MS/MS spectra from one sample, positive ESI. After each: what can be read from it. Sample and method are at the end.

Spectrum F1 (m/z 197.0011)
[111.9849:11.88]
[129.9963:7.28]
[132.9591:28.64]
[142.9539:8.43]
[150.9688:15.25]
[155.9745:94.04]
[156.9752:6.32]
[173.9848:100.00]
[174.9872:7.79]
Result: Reads as inorganic or metal-containing ion. tR 13.6 min.

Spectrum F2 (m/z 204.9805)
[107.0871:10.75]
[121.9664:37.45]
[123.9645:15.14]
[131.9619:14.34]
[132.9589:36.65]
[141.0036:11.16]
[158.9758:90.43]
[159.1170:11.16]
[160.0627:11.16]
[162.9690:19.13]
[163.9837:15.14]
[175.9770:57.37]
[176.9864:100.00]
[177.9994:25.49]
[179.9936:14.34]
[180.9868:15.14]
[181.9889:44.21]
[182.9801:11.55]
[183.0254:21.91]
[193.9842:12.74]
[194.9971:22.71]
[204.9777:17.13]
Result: Tentative composition C6H5O6S+. A better scan would help confirm this. tR 14.1 min.

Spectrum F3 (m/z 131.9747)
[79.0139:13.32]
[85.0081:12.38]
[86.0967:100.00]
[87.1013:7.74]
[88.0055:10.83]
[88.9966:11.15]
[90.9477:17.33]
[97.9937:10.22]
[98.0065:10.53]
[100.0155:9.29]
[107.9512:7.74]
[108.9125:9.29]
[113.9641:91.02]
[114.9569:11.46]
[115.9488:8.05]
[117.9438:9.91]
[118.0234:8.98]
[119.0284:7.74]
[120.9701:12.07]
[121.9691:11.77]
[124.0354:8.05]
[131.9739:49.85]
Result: Probably not a sample metabolite as such: iron adduct ion, FeC2H6NO2+. A better scan would help confirm this. tR 13.8 min.

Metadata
Instrument: maXis
Run details: run type: pooled QC
Data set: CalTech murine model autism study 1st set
